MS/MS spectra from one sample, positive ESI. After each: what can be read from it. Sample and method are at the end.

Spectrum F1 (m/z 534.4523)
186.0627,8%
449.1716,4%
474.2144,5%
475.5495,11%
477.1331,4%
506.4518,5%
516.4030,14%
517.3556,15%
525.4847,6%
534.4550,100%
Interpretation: Ion formula probably C33H60NO4+. This scan alone may not settle the call. Elutes at 1540 s.

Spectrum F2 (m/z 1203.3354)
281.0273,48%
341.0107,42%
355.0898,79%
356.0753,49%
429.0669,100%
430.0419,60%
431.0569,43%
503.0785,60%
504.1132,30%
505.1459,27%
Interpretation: Reads as siloxane background ion. This scan alone may not settle the call. Estimated probability 0.93. Elutes at 1549 s.

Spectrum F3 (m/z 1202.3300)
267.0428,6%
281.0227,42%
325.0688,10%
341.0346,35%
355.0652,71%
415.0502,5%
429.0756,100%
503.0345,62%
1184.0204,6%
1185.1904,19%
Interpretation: Reads as siloxane background ion. This scan alone may not settle the call. Estimated probability 0.92. Elutes at 1552 s.

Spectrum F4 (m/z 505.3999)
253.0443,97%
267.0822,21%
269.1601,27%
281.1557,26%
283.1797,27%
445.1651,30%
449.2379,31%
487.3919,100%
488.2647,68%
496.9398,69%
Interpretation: Ion formula probably C30H53N2O4+. Elutes at 1555 s.

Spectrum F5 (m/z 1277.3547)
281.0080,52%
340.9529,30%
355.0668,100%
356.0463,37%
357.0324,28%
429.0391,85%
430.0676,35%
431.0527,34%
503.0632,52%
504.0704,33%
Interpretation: Reads as siloxane background ion. This scan alone may not settle the call. Estimated probability 0.93. Elutes at 1568 s.

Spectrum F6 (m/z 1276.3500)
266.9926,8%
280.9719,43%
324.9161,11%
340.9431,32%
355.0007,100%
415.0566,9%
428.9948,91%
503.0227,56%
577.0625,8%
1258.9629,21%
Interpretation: Reads as siloxane background ion. This scan alone may not settle the call. Estimated probability 0.91. Elutes at 1570 s.

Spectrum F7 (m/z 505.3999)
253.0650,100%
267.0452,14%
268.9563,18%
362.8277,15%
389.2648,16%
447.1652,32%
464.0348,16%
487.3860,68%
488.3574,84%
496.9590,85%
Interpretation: Ion formula probably C30H53N2O4+. This scan alone may not settle the call. Elutes at 1577 s.

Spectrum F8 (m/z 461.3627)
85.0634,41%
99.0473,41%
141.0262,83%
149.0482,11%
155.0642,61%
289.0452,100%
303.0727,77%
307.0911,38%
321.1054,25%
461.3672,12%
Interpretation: Ion formula probably C29H49O4+. Another ion of the same compound would help confirm this. Much of the strong signal is not assigned to this ion. Elutes at 1580 s.

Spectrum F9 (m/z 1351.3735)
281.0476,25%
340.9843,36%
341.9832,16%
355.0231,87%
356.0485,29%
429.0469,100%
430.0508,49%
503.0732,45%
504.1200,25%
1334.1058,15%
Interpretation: Reads as siloxane background ion. This scan alone may not settle the call. Estimated probability 0.93. Elutes at 1585 s.

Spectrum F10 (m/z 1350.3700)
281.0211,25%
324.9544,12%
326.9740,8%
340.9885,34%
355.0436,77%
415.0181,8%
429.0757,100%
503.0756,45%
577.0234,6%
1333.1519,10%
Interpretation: Reads as siloxane background ion. This scan alone may not settle the call. Estimated probability 0.93. Elutes at 1586 s.

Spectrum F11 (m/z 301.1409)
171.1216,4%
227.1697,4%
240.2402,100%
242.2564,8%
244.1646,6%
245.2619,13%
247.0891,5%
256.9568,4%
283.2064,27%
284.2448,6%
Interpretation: Ion formula C16H22NaO4+; adduct and structure open. Another ion of the same compound would help confirm this. Elutes at 1594 s.

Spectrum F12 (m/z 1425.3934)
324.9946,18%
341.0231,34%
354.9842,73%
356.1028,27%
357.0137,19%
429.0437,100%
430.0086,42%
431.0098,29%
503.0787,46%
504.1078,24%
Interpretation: Reads as siloxane background ion. This scan alone may not settle the call. Estimated probability 0.93. Elutes at 1600 s.

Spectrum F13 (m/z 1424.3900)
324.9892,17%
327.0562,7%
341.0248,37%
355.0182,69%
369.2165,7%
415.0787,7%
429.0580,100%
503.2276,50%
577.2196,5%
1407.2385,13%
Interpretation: Reads as siloxane background ion. This scan alone may not settle the call. Estimated probability 0.93. Elutes at 1603 s.

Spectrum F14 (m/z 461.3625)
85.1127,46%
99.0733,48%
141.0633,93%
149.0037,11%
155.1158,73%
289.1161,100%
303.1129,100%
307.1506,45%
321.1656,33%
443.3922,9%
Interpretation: Ion formula probably C29H49O4+. This scan alone may not settle the call. Much of the strong signal is not assigned to this ion. Elutes at 1607 s.

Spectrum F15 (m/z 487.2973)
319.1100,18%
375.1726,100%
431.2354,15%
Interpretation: Tentatively CC(C)(C)c1cc2c(c(C(C)(C)C)c1)OP(=O)(O)Oc1c(cc(C(C)(C)C)cc1C(C)(C)C)C2 (C29H43O4P, [M+H]+). Estimated probability 0.54. Elutes at 1632 s.
Structure candidates for C29H43O4P [M+H]+, most likely first: CC(C)(C)c1cc2c(c(C(C)(C)C)c1)OP(=O)(O)Oc1c(cc(C(C)(C)C)cc1C(C)(C)C)C2: 0.54; CC(C)(C)c1ccc2c(C(C)(C)C)c1Cc1c(C(C)(C)C)ccc(c1C(C)(C)C)OP(=O)(O)O2: 0.04; COP1(=O)Oc2c(cc(C(C)(C)C)cc2C(C)(C)C)-c2cc(C(C)(C)C)cc(C(C)(C)C)c2O1: 0.04; CC(C)(C)c1cc2c(c(C(C)(C)C)c1)Cc1c(cc(C(C)(C)C)cc1C(C)(C)C)OP(=O)(O)O2: 0.04; not listed: 0.34
Peak assignments: 431.2354 C25H36O4P+ (C4H8 lost); 375.1726 C21H28O4P+ (C8H16 lost); 319.1100 C17H20O4P+ (C12H24 lost)

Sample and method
Species: Homo sapiens
Mass spectrometer: LTQ Velos ETD
Clinical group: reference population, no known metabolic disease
Method: LC-MS/MS lipidomics, positive mode
Material: cerebrospinal fluid
Data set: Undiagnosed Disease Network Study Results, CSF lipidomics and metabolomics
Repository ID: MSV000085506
